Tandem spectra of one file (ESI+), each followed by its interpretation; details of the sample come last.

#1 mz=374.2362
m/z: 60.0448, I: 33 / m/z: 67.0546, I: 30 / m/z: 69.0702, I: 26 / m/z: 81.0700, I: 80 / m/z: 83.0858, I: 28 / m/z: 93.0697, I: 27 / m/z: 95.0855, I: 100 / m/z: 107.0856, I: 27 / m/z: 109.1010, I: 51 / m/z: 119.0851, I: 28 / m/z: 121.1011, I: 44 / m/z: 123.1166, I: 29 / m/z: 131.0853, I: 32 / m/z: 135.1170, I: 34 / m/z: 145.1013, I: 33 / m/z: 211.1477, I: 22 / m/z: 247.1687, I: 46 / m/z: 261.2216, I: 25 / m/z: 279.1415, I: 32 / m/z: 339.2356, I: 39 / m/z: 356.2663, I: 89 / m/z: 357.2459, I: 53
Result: Low-mass fragments fit 145.1013 C11H13+, 135.1170 C10H15+, 131.0853 C10H11+, 123.1166 C9H15+, 121.1011 C9H13+, 119.0851 C9H11+, 109.1010 C8H13+, 107.0856 C8H11+, 95.0855 C7H11+, 93.0697 C7H9+, 83.0858 C6H11+, 81.0700 C6H9+, 69.0702 C5H9+, 67.0546 C5H7+, 60.0448 C2H6NO+. No confident formula. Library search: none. RT = 4.9 min

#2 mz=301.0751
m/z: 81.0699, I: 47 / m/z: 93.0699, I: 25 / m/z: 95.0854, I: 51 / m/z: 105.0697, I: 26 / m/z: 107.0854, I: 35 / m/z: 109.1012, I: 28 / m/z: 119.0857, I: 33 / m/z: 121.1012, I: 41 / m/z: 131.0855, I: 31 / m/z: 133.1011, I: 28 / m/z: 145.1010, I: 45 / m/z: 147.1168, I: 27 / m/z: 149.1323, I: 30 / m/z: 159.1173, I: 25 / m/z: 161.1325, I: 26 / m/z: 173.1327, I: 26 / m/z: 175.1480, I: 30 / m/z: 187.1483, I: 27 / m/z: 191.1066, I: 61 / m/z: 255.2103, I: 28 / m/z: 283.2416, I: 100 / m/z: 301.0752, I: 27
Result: Ion formula probably C18H15NaOP+. This ion alone may not settle the call. RT = 4.8 min

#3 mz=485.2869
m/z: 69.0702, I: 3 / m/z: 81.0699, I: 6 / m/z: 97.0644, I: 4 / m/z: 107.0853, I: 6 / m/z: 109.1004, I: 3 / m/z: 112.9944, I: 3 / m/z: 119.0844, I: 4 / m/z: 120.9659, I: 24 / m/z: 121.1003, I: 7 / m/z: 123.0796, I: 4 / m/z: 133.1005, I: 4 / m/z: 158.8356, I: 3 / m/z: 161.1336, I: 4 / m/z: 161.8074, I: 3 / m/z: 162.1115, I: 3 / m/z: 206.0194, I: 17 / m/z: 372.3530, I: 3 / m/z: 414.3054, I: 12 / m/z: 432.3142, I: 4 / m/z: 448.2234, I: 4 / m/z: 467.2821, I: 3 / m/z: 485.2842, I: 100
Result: Low-mass fragments fit 107.0853 C8H11+, 97.0644 C6H9O+, 81.0699 C6H9+, 69.0702 C5H9+. No confident formula. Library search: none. RT = 5.0 min

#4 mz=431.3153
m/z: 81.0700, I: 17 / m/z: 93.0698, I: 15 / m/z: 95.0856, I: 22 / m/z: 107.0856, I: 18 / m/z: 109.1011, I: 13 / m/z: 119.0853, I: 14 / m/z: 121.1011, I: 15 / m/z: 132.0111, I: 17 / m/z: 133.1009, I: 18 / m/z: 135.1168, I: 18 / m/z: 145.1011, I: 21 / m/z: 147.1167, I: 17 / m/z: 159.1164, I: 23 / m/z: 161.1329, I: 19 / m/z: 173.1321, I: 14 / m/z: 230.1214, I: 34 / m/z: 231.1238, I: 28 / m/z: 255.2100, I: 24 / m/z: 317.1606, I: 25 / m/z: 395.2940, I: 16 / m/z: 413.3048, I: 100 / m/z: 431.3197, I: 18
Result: Ion formula C27H43O4+; adduct and structure open. A better scan would help confirm this. Confidence 0.97. RT = 5.0 min.
Assigned peaks: 431.3197 precursor; 413.3048 C27H41O3+ (H2O lost); 395.2940 C27H39O2+ (2 H2O lost); 255.2100 C19H27+ (C8H16O4 lost); 173.1321 C13H17+; 161.1329 C12H17+; 159.1164 C12H15+; 147.1167 C11H15+; 145.1011 C11H13+; 135.1168 C10H15+; 133.1009 C10H13+; 121.1011 C9H13+; 119.0853 C9H11+; 109.1011 C8H13+; 107.0856 C8H11+; 95.0856 C7H11+; 93.0698 C7H9+; 81.0700 C6H9+

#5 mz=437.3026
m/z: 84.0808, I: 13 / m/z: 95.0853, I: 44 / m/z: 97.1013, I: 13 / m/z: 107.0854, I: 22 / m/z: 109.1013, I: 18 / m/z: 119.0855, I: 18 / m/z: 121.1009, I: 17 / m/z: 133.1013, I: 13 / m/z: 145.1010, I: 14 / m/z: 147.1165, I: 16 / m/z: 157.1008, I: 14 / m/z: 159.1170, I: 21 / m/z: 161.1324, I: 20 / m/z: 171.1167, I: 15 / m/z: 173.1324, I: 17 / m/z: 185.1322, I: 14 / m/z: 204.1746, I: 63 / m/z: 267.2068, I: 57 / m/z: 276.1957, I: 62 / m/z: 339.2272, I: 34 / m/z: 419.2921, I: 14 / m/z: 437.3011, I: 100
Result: Mass differences fit H2O to 419.2921. Low-mass fragments fit 173.1324 C13H17+, 171.1167 C13H15+, 161.1324 C12H17+, 159.1170 C12H15+, 157.1008 C12H13+, 147.1165 C11H15+, 145.1010 C11H13+, 133.1013 C10H13+, 121.1009 C9H13+, 119.0855 C9H11+, 109.1013 C8H13+, 107.0854 C8H11+, 97.1013 C7H13+, 95.0853 C7H11+, 84.0808 C5H10N+. No confident formula. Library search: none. RT = 5.0 min

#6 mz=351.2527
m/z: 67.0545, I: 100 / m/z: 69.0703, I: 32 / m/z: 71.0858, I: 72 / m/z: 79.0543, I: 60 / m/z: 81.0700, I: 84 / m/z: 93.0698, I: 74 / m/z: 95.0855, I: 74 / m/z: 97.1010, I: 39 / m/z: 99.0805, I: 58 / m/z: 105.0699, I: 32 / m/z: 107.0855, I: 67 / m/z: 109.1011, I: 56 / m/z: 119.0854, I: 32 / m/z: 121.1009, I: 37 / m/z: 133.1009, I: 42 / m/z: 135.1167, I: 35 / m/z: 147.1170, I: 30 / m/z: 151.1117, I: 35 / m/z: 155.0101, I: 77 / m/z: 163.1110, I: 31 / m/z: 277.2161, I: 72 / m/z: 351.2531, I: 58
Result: Tentatively the lipid MG 18:3;O (C21H36O5, [M+H-H2O]+). Confidence 0.64. RT = 5.0 min.
Assigned peaks: 351.2531 precursor; 277.2161 C18H29O2+ (C3H6O2 lost); 163.1110 C11H15O+ (C10H20O3 lost); 151.1117 C10H15O+; 147.1170 C11H15+; 135.1167 C10H15+; 133.1009 C10H13+; 121.1009 C9H13+; 119.0854 C9H11+; 109.1011 C8H13+; 107.0855 C8H11+; 105.0699 C8H9+; 99.0805 C6H11O+; 97.1010 C7H13+; 95.0855 C7H11+; 93.0698 C7H9+; 81.0700 C6H9+; 79.0543 C6H7+; 71.0858 C5H11+; 69.0703 C5H9+; 67.0545 C5H7+

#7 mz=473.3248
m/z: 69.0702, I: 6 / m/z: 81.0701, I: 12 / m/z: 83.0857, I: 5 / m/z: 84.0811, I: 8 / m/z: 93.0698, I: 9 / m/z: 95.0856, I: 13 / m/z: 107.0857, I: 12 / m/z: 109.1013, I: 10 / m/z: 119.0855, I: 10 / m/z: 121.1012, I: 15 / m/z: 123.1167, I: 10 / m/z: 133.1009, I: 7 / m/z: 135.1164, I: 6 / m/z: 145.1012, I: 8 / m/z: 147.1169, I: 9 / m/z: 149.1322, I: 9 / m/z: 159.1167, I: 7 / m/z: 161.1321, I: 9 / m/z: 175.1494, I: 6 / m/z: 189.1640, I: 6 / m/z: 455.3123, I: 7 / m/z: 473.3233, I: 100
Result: Low-mass fragments fit 161.1321 C12H17+, 159.1167 C12H15+, 149.1322 C11H17+, 147.1169 C11H15+, 145.1012 C11H13+, 135.1164 C10H15+, 133.1009 C10H13+, 123.1167 C9H15+, 121.1012 C9H13+, 119.0855 C9H11+, 109.1013 C8H13+, 107.0857 C8H11+, 95.0856 C7H11+, 93.0698 C7H9+, 84.0811 C5H10N+, 83.0857 C6H11+, 81.0701 C6H9+, 69.0702 C5H9+. No confident formula. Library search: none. RT = 5.1 min

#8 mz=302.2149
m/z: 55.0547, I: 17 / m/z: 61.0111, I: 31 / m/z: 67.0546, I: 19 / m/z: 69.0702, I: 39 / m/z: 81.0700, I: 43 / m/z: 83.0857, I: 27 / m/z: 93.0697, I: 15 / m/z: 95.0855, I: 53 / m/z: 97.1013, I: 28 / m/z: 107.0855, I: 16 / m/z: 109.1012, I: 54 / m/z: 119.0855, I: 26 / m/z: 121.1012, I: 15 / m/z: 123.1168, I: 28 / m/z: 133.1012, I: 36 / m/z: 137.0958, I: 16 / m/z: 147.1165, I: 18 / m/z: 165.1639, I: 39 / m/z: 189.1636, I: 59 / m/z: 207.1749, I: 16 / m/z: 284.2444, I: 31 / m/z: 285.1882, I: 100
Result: Ion formula probably C16H32NO2S+. Confidence 0.81. RT = 5.1 min.
Assigned peaks: 285.1882 C16H29O2S+ (NH3 lost); 207.1749 C14H23O+ (C2H9NOS lost); 189.1636 C14H21+ (C2H11NO2S lost); 165.1639 C12H21+ (C4H11NO2S lost); 147.1165 C11H15+ (C5H17NO2S lost); 137.0958 C9H13O+ (C7H19NOS lost); 133.1012 C10H13+ (C6H19NO2S lost); 123.1168 C9H15+ (C7H17NO2S lost); 121.1012 C9H13+ (C7H19NO2S lost); 119.0855 C9H11+ (C7H21NO2S lost); 109.1012 C8H13+ (C8H19NO2S lost); 107.0855 C8H11+ (C8H21NO2S lost); 97.1013 C7H13+; 95.0855 C7H11+; 93.0697 C7H9+; 83.0857 C6H11+; 81.0700 C6H9+; 69.0702 C5H9+; 67.0546 C5H7+; 61.0111 C2H5S+; 55.0547 C4H7+

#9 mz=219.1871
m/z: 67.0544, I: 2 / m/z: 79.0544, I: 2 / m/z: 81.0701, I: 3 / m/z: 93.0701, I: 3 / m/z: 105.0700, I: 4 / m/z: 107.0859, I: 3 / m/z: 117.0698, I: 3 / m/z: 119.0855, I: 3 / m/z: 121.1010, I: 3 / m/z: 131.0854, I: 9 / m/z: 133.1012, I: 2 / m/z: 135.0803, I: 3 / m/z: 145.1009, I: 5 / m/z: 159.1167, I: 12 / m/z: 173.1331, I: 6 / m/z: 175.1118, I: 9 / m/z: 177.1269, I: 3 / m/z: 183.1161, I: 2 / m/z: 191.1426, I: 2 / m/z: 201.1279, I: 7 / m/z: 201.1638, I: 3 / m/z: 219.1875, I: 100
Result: Low-mass fragments fit 159.1167 C12H15+, 145.1009 C11H13+, 133.1012 C10H13+, 131.0854 C10H11+, 121.1010 C9H13+, 119.0855 C9H11+, 117.0698 C9H9+, 107.0859 C8H11+, 105.0700 C8H9+, 93.0701 C7H9+, 81.0701 C6H9+, 79.0544 C6H7+, 67.0544 C5H7+. No confident formula. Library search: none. RT = 5.0 min

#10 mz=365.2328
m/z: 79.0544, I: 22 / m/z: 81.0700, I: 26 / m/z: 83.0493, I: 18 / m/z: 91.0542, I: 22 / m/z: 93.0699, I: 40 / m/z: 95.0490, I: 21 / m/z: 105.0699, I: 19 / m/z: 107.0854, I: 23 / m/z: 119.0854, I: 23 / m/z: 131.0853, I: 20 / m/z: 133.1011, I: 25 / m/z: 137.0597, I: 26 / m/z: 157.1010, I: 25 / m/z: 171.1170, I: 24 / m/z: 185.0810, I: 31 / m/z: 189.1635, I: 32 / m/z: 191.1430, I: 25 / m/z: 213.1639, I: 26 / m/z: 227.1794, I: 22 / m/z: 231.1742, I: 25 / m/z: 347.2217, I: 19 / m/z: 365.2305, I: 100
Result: Ion formula probably C21H33O5+. A better scan would help confirm this. Confidence 0.82. RT = 4.9 min.
Assigned peaks: 365.2305 precursor; 347.2217 C21H31O4+ (H2O lost); 231.1742 C16H23O+ (C5H10O4 lost); 227.1794 C17H23+ (C4H10O5 lost); 213.1639 C16H21+ (C5H12O5 lost); 191.1430 C13H19O+ (C8H14O4 lost); 189.1635 C14H21+ (C7H12O5 lost); 185.0810 C9H13O4+ (C12H20O lost); 171.1170 C13H15+ (C8H18O5 lost); 157.1010 C12H13+; 137.0597 C8H9O2+; 133.1011 C10H13+; 131.0853 C10H11+; 119.0854 C9H11+; 107.0854 C8H11+; 105.0699 C8H9+; 95.0490 C6H7O+; 93.0699 C7H9+; 91.0542 C7H7+; 83.0493 C5H7O+; 81.0700 C6H9+; 79.0544 C6H7+

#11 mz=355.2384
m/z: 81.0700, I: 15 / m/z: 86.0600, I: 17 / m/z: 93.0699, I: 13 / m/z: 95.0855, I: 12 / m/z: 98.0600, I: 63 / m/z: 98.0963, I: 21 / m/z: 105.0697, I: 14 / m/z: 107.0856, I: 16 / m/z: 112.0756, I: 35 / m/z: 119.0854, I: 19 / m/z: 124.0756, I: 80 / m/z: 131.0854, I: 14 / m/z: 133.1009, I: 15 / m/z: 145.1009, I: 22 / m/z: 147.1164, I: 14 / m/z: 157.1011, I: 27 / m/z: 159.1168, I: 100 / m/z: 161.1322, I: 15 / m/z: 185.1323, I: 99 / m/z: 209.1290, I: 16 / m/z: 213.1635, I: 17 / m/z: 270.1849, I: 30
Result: Ion formula probably C22H31N2O2+. A better scan would help confirm this. Confidence 0.67. RT = 4.9 min.
Assigned peaks: 270.1849 C18H24NO+ (C4H7NO lost); 213.1635 C16H21+ (C6H10N2O2 lost); 209.1290 C11H17N2O2+ (C11H14 lost); 185.1323 C14H17+ (C8H14N2O2 lost); 161.1322 C12H17+ (C10H14N2O2 lost); 159.1168 C12H15+ (C10H16N2O2 lost); 157.1011 C12H13+ (C10H18N2O2 lost); 147.1164 C11H15+; 145.1009 C11H13+; 133.1009 C10H13+; 131.0854 C10H11+; 124.0756 C7H10NO+; 119.0854 C9H11+; 112.0756 C6H10NO+; 107.0856 C8H11+; 105.0697 C8H9+; 98.0963 C6H12N+; 98.0600 C5H8NO+; 95.0855 C7H11+; 93.0699 C7H9+; 86.0600 C4H8NO+; 81.0700 C6H9+

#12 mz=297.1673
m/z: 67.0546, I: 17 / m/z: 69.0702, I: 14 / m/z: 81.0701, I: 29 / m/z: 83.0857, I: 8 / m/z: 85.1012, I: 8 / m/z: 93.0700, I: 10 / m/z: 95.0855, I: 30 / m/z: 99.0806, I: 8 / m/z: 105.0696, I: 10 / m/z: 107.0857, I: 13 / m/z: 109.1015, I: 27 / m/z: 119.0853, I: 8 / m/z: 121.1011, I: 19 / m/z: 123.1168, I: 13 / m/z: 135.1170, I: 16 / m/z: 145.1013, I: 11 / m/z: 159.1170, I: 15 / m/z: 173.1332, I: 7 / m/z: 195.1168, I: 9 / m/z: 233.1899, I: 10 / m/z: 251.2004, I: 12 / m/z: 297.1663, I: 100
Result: Low-mass fragments fit 159.1170 C12H15+, 145.1013 C11H13+, 135.1170 C10H15+, 123.1168 C9H15+, 121.1011 C9H13+, 119.0853 C9H11+, 109.1015 C8H13+, 107.0857 C8H11+, 105.0696 C8H9+, 99.0806 C6H11O+, 95.0855 C7H11+, 93.0700 C7H9+, 85.1012 C6H13+, 83.0857 C6H11+, 81.0701 C6H9+, 69.0702 C5H9+, 67.0546 C5H7+. No confident formula. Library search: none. RT = 5.0 min

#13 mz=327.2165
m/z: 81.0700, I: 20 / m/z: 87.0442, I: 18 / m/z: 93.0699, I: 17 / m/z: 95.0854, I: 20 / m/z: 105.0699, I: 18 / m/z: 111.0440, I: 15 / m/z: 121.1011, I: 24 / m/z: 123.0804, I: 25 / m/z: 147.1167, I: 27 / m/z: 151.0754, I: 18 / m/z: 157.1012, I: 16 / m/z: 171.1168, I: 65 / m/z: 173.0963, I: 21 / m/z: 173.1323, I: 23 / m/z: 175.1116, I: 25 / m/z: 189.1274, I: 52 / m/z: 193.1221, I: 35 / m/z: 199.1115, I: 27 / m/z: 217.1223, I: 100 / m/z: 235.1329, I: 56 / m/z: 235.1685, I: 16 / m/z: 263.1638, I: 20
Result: Ion formula C18H31O5+; adduct and structure open. A better scan would help confirm this. Confidence 0.96. RT = 5.0 min.
Assigned peaks: 263.1638 C16H23O3+ (C2H8O2 lost); 235.1685 C15H23O2+ (C3H8O3 lost); 193.1221 C12H17O2+ (C6H14O3 lost); 175.1116 C12H15O+ (C6H16O4 lost); 173.1323 C13H17+ (C5H14O5 lost); 173.0963 C12H13O+ (C6H18O4 lost); 171.1168 C13H15+ (C5H16O5 lost); 157.1012 C12H13+ (C6H18O5 lost); 151.0754 C9H11O2+ (C9H20O3 lost); 147.1167 C11H15+ (C7H16O5 lost); 123.0804 C8H11O+; 121.1011 C9H13+; 111.0440 C6H7O2+; 105.0699 C8H9+; 95.0854 C7H11+; 93.0699 C7H9+; 87.0442 C4H7O2+; 81.0700 C6H9+

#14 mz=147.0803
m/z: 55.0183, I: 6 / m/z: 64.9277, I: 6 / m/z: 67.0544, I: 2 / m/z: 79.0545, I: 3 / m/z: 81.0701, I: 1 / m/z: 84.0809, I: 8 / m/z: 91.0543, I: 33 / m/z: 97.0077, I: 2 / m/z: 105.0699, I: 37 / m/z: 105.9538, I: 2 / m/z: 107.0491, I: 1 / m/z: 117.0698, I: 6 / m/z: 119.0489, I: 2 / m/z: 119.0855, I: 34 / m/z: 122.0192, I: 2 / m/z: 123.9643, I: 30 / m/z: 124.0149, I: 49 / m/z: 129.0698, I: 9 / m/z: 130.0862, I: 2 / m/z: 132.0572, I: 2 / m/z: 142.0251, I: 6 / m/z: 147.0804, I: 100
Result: Mass differences fit H2O to 129.0698, CO to 119.0855, CH2O to 117.0698, C2H2O to 105.0699. Low-mass fragments fit 129.0698 C10H9+, 119.0855 C9H11+, 117.0698 C9H9+, 105.0699 C8H9+, 91.0543 C7H7+, 84.0809 C5H10N+, 79.0545 C6H7+, 55.0183 C3H3O+. No confident formula. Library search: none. RT = 5.1 min

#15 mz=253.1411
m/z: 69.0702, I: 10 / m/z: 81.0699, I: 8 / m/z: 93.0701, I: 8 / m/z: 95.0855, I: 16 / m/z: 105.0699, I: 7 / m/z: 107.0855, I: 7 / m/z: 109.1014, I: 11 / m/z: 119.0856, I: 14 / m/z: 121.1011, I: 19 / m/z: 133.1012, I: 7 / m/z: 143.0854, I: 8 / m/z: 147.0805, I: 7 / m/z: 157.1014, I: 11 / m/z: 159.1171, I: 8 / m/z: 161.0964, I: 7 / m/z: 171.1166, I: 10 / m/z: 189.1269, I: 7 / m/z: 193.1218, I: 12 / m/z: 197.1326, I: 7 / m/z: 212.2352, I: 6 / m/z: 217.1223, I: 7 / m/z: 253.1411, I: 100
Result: Ion formula probably C12H22NaO4+. A better scan would help confirm this. Confidence 0.85. RT = 5.0 min.
Candidates for C12H22O4 [M+Na]+, with the chance of each: Dodecanedioic acid, O=C(O)CCCCCCCCCCC(=O)O, p=0.18; none of these, p=0.82
Assigned peaks: 253.1411 precursor; 193.1218 C12H17O2+ (H5NaO2 lost); 161.0964 C11H13O+ (CH9NaO3 lost); 159.1171 C12H15+ (H7NaO4 lost); 157.1014 C12H13+ (H9NaO4 lost); 147.0805 C10H11O+ (C2H11NaO3 lost); 143.0854 C11H11+ (CH11NaO4 lost); 133.1012 C10H13+ (C2H9NaO4 lost); 121.1011 C9H13+ (C3H9NaO4 lost); 119.0856 C9H11+ (C3H11NaO4 lost); 109.1014 C8H13+ (C4H9NaO4 lost); 107.0855 C8H11+ (C4H11NaO4 lost); 105.0699 C8H9+ (C4H13NaO4 lost); 95.0855 C7H11+ (C5H11NaO4 lost); 93.0701 C7H9+ (C5H13NaO4 lost); 81.0699 C6H9+ (C6H13NaO4 lost); 69.0702 C5H9+ (C7H13NaO4 lost)

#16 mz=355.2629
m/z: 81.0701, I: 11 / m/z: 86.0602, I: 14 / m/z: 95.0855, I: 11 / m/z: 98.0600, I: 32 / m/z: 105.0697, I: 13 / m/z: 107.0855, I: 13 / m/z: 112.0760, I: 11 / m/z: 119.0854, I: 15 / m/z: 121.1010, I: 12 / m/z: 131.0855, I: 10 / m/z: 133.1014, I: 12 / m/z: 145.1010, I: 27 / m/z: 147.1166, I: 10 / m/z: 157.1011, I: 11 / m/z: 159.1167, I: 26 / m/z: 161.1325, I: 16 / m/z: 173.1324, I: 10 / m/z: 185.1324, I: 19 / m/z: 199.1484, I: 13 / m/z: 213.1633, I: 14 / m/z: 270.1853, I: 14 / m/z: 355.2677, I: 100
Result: Low-mass fragments fit 173.1324 C13H17+, 161.1325 C12H17+, 159.1167 C12H15+, 157.1011 C12H13+, 147.1166 C11H15+, 145.1010 C11H13+, 133.1014 C10H13+, 131.0855 C10H11+, 121.1010 C9H13+, 119.0854 C9H11+, 112.0760 C6H10NO+, 107.0855 C8H11+, 105.0697 C8H9+, 98.0600 C5H8NO+, 95.0855 C7H11+, 86.0602 C4H8NO+, 81.0701 C6H9+. No confident formula. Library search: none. RT = 5.0 min

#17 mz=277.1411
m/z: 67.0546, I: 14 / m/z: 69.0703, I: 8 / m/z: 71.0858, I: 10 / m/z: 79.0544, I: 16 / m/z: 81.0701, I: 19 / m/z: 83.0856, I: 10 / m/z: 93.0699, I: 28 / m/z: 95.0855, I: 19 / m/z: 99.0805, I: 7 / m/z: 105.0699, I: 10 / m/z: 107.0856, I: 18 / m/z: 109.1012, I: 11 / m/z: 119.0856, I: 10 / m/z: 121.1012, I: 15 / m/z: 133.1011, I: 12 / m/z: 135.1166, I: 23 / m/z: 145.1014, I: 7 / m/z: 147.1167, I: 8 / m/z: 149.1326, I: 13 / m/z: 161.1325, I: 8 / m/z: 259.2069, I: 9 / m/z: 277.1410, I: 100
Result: Ion C14H22NaO4+, likely [M+Na]+ of C14H22O4; structure open. Confidence 0.78. RT = 5.1 min.
Assigned peaks: 277.1410 precursor; 161.1325 C12H17+ (C2H5NaO4 lost); 149.1326 C11H17+ (C3H5NaO4 lost); 147.1167 C11H15+ (C3H7NaO4 lost); 145.1014 C11H13+ (C3H9NaO4 lost); 135.1166 C10H15+ (C4H7NaO4 lost); 133.1011 C10H13+ (C4H9NaO4 lost); 121.1012 C9H13+ (C5H9NaO4 lost); 119.0856 C9H11+ (C5H11NaO4 lost); 109.1012 C8H13+ (C6H9NaO4 lost); 107.0856 C8H11+ (C6H11NaO4 lost); 105.0699 C8H9+ (C6H13NaO4 lost); 99.0805 C6H11O+ (C8H11NaO3 lost); 95.0855 C7H11+ (C7H11NaO4 lost); 93.0699 C7H9+ (C7H13NaO4 lost); 83.0856 C6H11+ (C8H11NaO4 lost); 81.0701 C6H9+ (C8H13NaO4 lost); 79.0544 C6H7+ (C8H15NaO4 lost); 71.0858 C5H11+; 69.0703 C5H9+; 67.0546 C5H7+

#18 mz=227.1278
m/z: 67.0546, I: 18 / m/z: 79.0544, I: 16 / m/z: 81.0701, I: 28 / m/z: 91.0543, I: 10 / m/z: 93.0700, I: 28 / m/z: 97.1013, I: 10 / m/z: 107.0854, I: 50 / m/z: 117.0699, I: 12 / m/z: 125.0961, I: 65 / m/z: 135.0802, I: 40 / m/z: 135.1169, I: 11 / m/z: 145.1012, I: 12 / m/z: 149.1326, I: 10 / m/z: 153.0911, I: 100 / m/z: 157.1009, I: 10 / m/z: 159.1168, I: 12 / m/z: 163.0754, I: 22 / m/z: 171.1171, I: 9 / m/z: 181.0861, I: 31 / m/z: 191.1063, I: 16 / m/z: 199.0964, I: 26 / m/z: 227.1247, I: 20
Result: Ion C12H19O4+, likely [M+H]+ of C12H18O4; structure open. Confidence 0.82. RT = 5.1 min.
Assigned peaks: 199.0964 C10H15O4+ (C2H4 lost); 191.1063 C12H15O2+ (2 H2O lost); 181.0861 C10H13O3+ (C2H6O lost); 163.0754 C10H11O2+ (C2H8O2 lost); 153.0911 C9H13O2+ (C3H6O2 lost); 149.1326 C11H17+ (CH2O4 lost); 145.1012 C11H13+ (CH6O4 lost); 135.1169 C10H15+ (C2H4O4 lost); 135.0802 C9H11O+ (C3H8O3 lost); 125.0961 C8H13O+ (C4H6O3 lost); 117.0699 C9H9+ (C3H10O4 lost); 107.0854 C8H11+ (C4H8O4 lost); 97.1013 C7H13+ (C5H6O4 lost); 93.0700 C7H9+ (C5H10O4 lost); 91.0543 C7H7+ (C5H12O4 lost); 81.0701 C6H9+ (C6H10O4 lost); 79.0544 C6H7+ (C6H12O4 lost); 67.0546 C5H7+ (C7H12O4 lost)

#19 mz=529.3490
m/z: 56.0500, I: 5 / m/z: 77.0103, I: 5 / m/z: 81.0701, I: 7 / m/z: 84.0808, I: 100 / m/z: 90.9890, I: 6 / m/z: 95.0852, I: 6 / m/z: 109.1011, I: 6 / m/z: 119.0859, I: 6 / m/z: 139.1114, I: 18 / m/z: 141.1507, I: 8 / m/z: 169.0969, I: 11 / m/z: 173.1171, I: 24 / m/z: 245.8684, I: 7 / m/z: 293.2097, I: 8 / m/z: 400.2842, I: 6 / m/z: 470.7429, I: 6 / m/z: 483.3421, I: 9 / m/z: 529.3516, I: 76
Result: Low-mass fragments fit 173.1171 C9H17O3+, 169.0969 C8H13N2O2+, 139.1114 C9H15O+, 119.0859 C9H11+, 109.1011 C8H13+, 95.0852 C7H11+, 84.0808 C5H10N+, 81.0701 C6H9+. Ranked ion formulas (unconfirmed): C27H49N2O8+ (78% of fragment height). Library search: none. RT = 4.9 min

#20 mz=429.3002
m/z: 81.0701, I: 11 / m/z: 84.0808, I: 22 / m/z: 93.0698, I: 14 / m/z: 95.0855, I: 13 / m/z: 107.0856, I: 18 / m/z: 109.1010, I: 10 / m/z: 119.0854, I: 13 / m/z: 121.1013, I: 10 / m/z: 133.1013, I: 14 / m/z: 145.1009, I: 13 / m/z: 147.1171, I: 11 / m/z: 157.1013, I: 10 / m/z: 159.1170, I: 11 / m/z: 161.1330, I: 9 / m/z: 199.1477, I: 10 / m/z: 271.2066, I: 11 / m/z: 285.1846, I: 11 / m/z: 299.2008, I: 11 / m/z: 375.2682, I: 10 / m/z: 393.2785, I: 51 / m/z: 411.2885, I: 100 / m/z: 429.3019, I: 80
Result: Mass differences fit 2 H2O to 393.2785. Low-mass fragments fit 161.1330 C12H17+, 159.1170 C12H15+, 157.1013 C12H13+, 147.1171 C11H15+, 145.1009 C11H13+, 133.1013 C10H13+, 121.1013 C9H13+, 119.0854 C9H11+, 109.1010 C8H13+, 107.0856 C8H11+, 95.0855 C7H11+, 93.0698 C7H9+, 84.0808 C5H10N+, 81.0701 C6H9+. No confident formula. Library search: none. RT = 5.1 min

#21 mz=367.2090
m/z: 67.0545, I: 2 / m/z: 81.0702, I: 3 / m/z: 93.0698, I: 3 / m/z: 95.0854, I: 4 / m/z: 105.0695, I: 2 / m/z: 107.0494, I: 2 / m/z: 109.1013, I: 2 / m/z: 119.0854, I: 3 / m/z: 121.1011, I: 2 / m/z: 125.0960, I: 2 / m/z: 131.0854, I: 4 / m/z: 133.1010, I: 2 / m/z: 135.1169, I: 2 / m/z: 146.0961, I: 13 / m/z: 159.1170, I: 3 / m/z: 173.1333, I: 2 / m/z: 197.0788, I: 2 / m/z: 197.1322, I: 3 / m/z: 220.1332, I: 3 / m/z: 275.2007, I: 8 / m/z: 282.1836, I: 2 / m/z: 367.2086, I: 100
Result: Low-mass fragments fit 159.1170 C12H15+, 146.0961 C10H12N+, 135.1169 C10H15+, 133.1010 C10H13+, 131.0854 C10H11+, 125.0960 C8H13O+, 121.1011 C9H13+, 119.0854 C9H11+, 109.1013 C8H13+, 107.0494 C7H7O+, 105.0695 C8H9+, 95.0854 C7H11+, 93.0698 C7H9+, 81.0702 C6H9+, 67.0545 C5H7+. No confident formula. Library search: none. RT = 4.9 min

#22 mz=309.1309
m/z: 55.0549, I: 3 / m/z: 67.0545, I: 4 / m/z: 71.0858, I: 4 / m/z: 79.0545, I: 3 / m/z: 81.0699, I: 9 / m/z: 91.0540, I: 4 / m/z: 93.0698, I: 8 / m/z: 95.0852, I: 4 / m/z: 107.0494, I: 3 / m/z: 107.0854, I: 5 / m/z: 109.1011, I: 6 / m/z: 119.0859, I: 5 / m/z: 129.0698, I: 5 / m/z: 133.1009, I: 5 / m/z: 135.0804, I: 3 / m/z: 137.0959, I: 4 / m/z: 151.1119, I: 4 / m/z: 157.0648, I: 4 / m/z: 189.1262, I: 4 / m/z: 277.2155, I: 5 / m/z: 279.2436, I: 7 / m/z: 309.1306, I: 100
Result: Ion formula probably C14H22NaO6+. A better scan would help confirm this. Confidence 0.71. RT = 4.9 min.
Assigned peaks: 309.1306 precursor; 157.0648 C11H9O+ (C3H13NaO5 lost); 151.1119 C10H15O+ (C4H7NaO5 lost); 137.0959 C9H13O+ (C5H9NaO5 lost); 135.0804 C9H11O+ (C5H11NaO5 lost); 133.1009 C10H13+ (C4H9NaO6 lost); 129.0698 C10H9+ (C4H13NaO6 lost); 119.0859 C9H11+ (C5H11NaO6 lost); 109.1011 C8H13+; 107.0854 C8H11+; 107.0494 C7H7O+; 95.0852 C7H11+; 93.0698 C7H9+; 91.0540 C7H7+; 81.0699 C6H9+; 79.0545 C6H7+; 71.0858 C5H11+; 67.0545 C5H7+; 55.0549 C4H7+

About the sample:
Source given for the study: environmental samples
Instrument: Q Exactive
Study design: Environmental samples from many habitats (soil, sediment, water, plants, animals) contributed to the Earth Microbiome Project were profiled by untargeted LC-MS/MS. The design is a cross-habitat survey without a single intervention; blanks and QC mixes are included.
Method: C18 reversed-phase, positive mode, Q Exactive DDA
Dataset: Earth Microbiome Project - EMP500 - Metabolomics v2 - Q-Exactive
